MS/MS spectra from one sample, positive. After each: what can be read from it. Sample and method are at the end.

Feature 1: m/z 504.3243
319.109 68 C17H20O4P+ (C12H27N lost)
375.172 999 C21H28O4P+ (C8H19N lost)
431.235 697 C25H36O4P+ (C4H11N lost)
487.298 234 C29H44O4P+ (NH3 lost)
Interpretation: Ion formula probably C29H47NO4P+. Elutes at 6.4 min.
Possible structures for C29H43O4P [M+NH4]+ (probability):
CC(C)(C)c1cc2c(c(C(C)(C)C)c1)OP(=O)(O)Oc1c(cc(C(C)(C)C)cc1C(C)(C)C)C2 0.47
other 0.53

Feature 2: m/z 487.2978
319.110 177 C17H20O4P+ (C12H24 lost)
375.172 999 C21H28O4P+ (C8H16 lost)
431.235 151 C25H36O4P+ (C4H8 lost)
Interpretation: [M+H]+ of C29H43O4P; best candidate, uncertain: CC(C)(C)c1cc2c(c(C(C)(C)C)c1)OP(=O)(O)Oc1c(cc(C(C)(C)C)cc1C(C)(C)C)C2. Elutes at 6.4 min.
Possible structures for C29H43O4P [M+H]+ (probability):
CC(C)(C)c1cc2c(c(C(C)(C)C)c1)OP(=O)(O)Oc1c(cc(C(C)(C)C)cc1C(C)(C)C)C2 0.53
CC(C)(C)c1ccc2c(C(C)(C)C)c1Cc1c(C(C)(C)C)ccc(c1C(C)(C)C)OP(=O)(O)O2 0.04
COP1(=O)Oc2c(cc(C(C)(C)C)cc2C(C)(C)C)-c2cc(C(C)(C)C)cc(C(C)(C)C)c2O1 0.04
CC(C)(C)c1cc2c(c(C(C)(C)C)c1)Cc1c(cc(C(C)(C)C)cc1C(C)(C)C)OP(=O)(O)O2 0.04
other 0.35

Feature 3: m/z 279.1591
149.024 999 C8H5O3+ (C8H18O lost)
Interpretation: [M+H]+ of C16H22O4; a weak lead is Dibutyl phthalate, CCCCOC(=O)c1ccccc1C(=O)OCCCC or something close to it. Likely class: Benzene and substituted derivatives. Elutes at 6.5 min.
Possible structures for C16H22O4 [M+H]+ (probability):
Dibutyl phthalate, CCCCOC(=O)c1ccccc1C(=O)OCCCC 0.52
Diisobutyl phthalate, CC(C)COC(=O)c1ccccc1C(=O)OCC(C)C 0.07
MEHP, CCCCC(CC)COC(=O)c1ccccc1C(=O)O 0.05
other 0.36

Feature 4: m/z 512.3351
104.107 705 C5H14NO+
184.074 999 C5H15NO4P+
258.110 43 C8H21NO6P+
494.325 119 C24H49NO7P+ (H2O lost)
512.334 503 C24H51NO8P+ (precursor)
Interpretation: A weak lead: LPC 16:0;O, C24H50NO8P, [M+H]+. Elutes at 6.7 min.

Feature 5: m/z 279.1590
104.107 41
149.023 999 C8H5O3+ (C8H18O lost)
184.074 82
240.100 89
Interpretation: [M+H]+ of C16H22O4; a weak lead is Dibutyl phthalate, CCCCOC(=O)c1ccccc1C(=O)OCCCC or something close to it. Likely class: Benzene and substituted derivatives. Elutes at 6.8 min.
Possible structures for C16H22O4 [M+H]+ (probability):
Dibutyl phthalate, CCCCOC(=O)c1ccccc1C(=O)OCCCC 0.51
Diisobutyl phthalate, CC(C)COC(=O)c1ccccc1C(=O)OCC(C)C 0.07
MEHP, CCCCC(CC)COC(=O)c1ccccc1C(=O)O 0.05
other 0.37

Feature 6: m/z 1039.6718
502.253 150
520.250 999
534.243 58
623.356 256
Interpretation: Ion formula probably C52H101N2O14P2+. A better scan would help confirm this. Much of the strong signal is not assigned to this ion. Elutes at 6.9 min.

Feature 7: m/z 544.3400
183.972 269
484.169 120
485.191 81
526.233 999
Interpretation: The ion is C28H51NO7P+. A better scan would help confirm this. Much of the strong signal is not assigned to this ion. Elutes at 6.9 min.

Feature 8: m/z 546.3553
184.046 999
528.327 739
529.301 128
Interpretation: The ion is C28H53NO7P+. A better scan would help confirm this. Elutes at 7.0 min.

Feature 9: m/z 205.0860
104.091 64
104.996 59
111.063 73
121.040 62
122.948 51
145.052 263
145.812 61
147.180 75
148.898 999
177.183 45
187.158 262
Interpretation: Ion formula probably C12H13O3+. A better scan would help confirm this. Much of the strong signal is not assigned to this ion. Elutes at 7.1 min.

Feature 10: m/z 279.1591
149.024 999 C8H5O3+ (C8H18O lost)
Interpretation: [M+H]+ of C16H22O4; a weak lead is Dibutyl phthalate, CCCCOC(=O)c1ccccc1C(=O)OCCCC or something close to it. Likely class: Benzene and substituted derivatives. Elutes at 7.1 min.
Possible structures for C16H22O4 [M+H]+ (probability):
Dibutyl phthalate, CCCCOC(=O)c1ccccc1C(=O)OCCCC 0.52
Diisobutyl phthalate, CC(C)COC(=O)c1ccccc1C(=O)OCC(C)C 0.07
MEHP, CCCCC(CC)COC(=O)c1ccccc1C(=O)O 0.05
other 0.36

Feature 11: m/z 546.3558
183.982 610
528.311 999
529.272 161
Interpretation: The ion is C28H53NO7P+. A better scan would help confirm this. Much of the strong signal is not assigned to this ion. Elutes at 7.1 min.

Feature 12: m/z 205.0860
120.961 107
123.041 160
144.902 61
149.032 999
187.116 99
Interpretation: Ion formula probably C12H13O3+. A better scan would help confirm this. Much of the strong signal is not assigned to this ion. Elutes at 7.2 min.

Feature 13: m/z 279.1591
149.024 999 C8H5O3+ (C8H18O lost)
Interpretation: [M+H]+ of C16H22O4; a weak lead is Dibutyl phthalate, CCCCOC(=O)c1ccccc1C(=O)OCCCC or something close to it. Likely class: Benzene and substituted derivatives. Elutes at 7.3 min.
Possible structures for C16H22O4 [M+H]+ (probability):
Dibutyl phthalate, CCCCOC(=O)c1ccccc1C(=O)OCCCC 0.52
Diisobutyl phthalate, CC(C)COC(=O)c1ccccc1C(=O)OCC(C)C 0.07
MEHP, CCCCC(CC)COC(=O)c1ccccc1C(=O)O 0.05
other 0.36

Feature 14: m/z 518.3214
104.107 51 C5H14NO+
146.982 956 C2H5NaO4P+
313.274 663 C19H37O3+
459.249 999 C21H41NaO7P+ (C3H9N lost)
518.322 198 C24H50NNaO7P+ (precursor)
Interpretation: A weak lead: LPC 16:0, C24H50NO7P, [M+Na]+. Elutes at 7.3 min.

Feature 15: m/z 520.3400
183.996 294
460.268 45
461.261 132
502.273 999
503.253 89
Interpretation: The ion is C26H51NO7P+. A better scan would help confirm this. Much of the strong signal is not assigned to this ion. Elutes at 7.4 min.

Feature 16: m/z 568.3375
104.107 440 C5H14NO+
146.982 100 C2H5NaO4P+
184.074 205
509.264 999 C25H43NaO7P+ (C3H9N lost)
568.337 89 C28H52NNaO7P+ (precursor)
Interpretation: Ion C28H52NNaO7P+, likely [M+Na]+ of C28H52NO7P; structure open. Likely class: Glycerophospholipids. Elutes at 7.4 min.

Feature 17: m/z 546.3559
104.107 429 C5H14NO+
184.074 999 C5H15NO4P+
528.345 93 C28H51NO6P+ (H2O lost)
546.356 196 C28H53NO7P+ (precursor)
Interpretation: Likely the lipid LPC 20:3 (C28H52NO7P, [M+H]+). Elutes at 7.4 min.

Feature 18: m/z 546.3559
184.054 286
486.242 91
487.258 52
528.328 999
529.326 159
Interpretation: The ion is C28H53NO7P+. A better scan would help confirm this. Much of the strong signal is not assigned to this ion. Elutes at 7.4 min.

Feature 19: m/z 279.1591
95.085 42 C7H11+ (C9H12O4 lost)
149.023 999 C8H5O3+ (C8H18O lost)
Interpretation: [M+H]+ of C16H22O4; a weak lead is Dibutyl phthalate, CCCCOC(=O)c1ccccc1C(=O)OCCCC or something close to it. Likely class: Benzene and substituted derivatives. Elutes at 7.4 min.
Possible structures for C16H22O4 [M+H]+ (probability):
Dibutyl phthalate, CCCCOC(=O)c1ccccc1C(=O)OCCCC 0.52
Diisobutyl phthalate, CC(C)COC(=O)c1ccccc1C(=O)OCC(C)C 0.07
MEHP, CCCCC(CC)COC(=O)c1ccccc1C(=O)O 0.05
other 0.36

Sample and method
Source: Homo sapiens
MS platform: LTQ Velos ETD
Study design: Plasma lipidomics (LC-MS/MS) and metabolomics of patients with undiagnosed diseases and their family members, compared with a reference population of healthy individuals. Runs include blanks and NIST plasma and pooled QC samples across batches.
Material: blood plasma
Method: LC-MS/MS lipidomics, positive mode
Clinical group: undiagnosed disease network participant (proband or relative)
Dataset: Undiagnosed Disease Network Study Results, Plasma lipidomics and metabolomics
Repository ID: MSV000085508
